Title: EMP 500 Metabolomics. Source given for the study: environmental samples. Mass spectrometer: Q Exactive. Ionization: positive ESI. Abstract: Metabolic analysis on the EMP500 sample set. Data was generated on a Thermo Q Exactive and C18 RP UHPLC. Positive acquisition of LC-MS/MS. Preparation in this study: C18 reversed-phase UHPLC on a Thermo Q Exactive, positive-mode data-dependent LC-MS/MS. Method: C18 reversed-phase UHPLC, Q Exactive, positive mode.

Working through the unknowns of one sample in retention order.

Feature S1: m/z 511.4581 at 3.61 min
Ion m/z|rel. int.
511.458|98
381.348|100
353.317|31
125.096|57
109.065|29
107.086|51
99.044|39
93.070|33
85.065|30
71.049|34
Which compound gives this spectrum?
By mass alone: 125.096 C8H13O+, 109.065 C7H9O+, 107.086 C8H11+, 99.044 C5H7O2+, 93.070 C7H9+, 85.065 C5H9O+, 71.049 C4H7O+. Ranked ion formulas (unconfirmed): C29H59N4O3+ (score 0.37, explains 100%).

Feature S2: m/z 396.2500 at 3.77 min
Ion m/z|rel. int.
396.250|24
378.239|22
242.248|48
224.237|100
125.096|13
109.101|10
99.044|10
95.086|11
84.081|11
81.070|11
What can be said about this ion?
Precursor loses H2O to 378.239. Ranked ion formulas (unconfirmed): C18H39NO6P+ (score 0.75, explains 96%); C20H34N3O5+ (score 0.18, explains 96%). The first would be C18H38NO6P as [M+H]+. Assuming C18H39NO6P+: fragments: 378.239 C18H37NO5P+, 242.248 C15H32NO+, 224.237 C15H30N+, 125.096 C8H13O+, 109.101 C8H13+, 99.044 C5H7O2+, 95.086 C7H11+, 84.081 C5H10N+, 81.070 C6H9+. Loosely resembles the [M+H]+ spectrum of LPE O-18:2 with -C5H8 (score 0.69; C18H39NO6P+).

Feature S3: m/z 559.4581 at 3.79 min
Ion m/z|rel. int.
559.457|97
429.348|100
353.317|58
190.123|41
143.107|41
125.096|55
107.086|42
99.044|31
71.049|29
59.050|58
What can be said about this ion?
By mass alone: 143.107 C8H15O2+, 125.096 C8H13O+, 107.086 C8H11+, 99.044 C5H7O2+, 71.049 C4H7O+, 59.050 C3H7O+. Ranked ion formulas (unconfirmed): C33H59N4O3+ (score 0.15, explains 100%).

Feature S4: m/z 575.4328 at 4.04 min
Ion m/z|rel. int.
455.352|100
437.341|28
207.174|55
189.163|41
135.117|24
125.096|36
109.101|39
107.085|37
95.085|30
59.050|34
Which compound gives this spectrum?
By mass alone: 135.117 C10H15+, 125.096 C8H13O+, 109.101 C8H13+, 107.085 C8H11+, 95.085 C7H11+, 59.050 C3H7O+. Ranked ion formulas (unconfirmed): C35H59O6+ (score 0.14, explains 91%).

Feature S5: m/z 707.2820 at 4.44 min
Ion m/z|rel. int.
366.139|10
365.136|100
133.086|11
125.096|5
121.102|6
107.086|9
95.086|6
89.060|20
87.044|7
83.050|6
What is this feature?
Tentative composition C40H44NaO10+.
Assigned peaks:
365.136 C20H22NaO5+
125.096 C8H13O+
121.102 C9H13+
107.086 C8H11+
95.086 C7H11+
87.044 C4H7O2+
83.050 C5H7O+

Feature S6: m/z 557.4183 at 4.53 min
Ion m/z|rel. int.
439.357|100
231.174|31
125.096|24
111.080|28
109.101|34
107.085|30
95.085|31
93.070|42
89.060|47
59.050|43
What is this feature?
Ion C35H57O5+, likely [M+H]+ of C35H56O5; structure open.
Assigned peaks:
439.357 C30H47O2+
231.174 C16H23O+
125.096 C8H13O+
111.080 C7H11O+
109.101 C8H13+
107.085 C8H11+
95.085 C7H11+
93.070 C7H9+
59.050 C3H7O+

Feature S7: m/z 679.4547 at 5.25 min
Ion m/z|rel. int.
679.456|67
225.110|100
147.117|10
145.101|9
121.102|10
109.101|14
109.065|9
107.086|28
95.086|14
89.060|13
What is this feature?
By mass alone: 147.117 C11H15+, 145.101 C11H13+, 121.102 C9H13+, 109.101 C8H13+, 109.065 C7H9O+, 107.086 C8H11+, 95.086 C7H11+, 89.060 C4H9O2+. Ranked ion formulas (unconfirmed): C40H64NaO7+ (score 0.12, explains 85%).

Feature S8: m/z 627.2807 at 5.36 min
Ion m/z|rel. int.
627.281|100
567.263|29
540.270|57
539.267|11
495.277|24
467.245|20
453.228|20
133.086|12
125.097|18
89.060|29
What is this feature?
Tentative composition C35H39N4O7+.
Ranked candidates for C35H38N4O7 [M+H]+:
0.38 CCC1c2cc3[nH]c4c(c3C)C(=O)C(O)(C(=O)OC)c4c3nc(cc4[nH]c(cc(n2)C1C)c(C(C)=O)c4C)C(C)C3CCC(=O)O
0.03 CCC1C2C=c3[nH]c4c(c3C)C(=O)C(O)(C(=O)OC)C=4C3=NC(=Cc4[nH]c(c(C(C)=O)c4C)C=C(N2)C1C)C(C)C3C=CC(=O)O
0.03 CCC1c2cc3[nH]c4c(c3C)C(=O)C(O)(C(=O)OC)c4c3[nH]c(cc4nc(cc(n2)C1C)C(C(C)=O)=C4C)C(C)C3CCC(=O)O (in silico)
0.56 not listed
Assigned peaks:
627.281 precursor
567.263 C33H35N4O5+
539.267 C32H35N4O4+
125.097 C8H13O+

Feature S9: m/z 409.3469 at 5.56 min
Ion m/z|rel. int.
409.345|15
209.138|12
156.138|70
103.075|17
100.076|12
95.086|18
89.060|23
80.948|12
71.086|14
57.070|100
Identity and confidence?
The ion is C29H45O+. This scan alone may not settle the call.
Assigned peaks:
409.345 precursor
95.086 C7H11+
71.086 C5H11+
57.070 C4H9+

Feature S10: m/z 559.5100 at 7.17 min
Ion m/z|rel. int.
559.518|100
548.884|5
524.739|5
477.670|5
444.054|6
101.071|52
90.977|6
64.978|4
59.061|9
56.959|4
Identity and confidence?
By mass alone: 101.071 C4H9N2O+, 59.061 C2H7N2+.
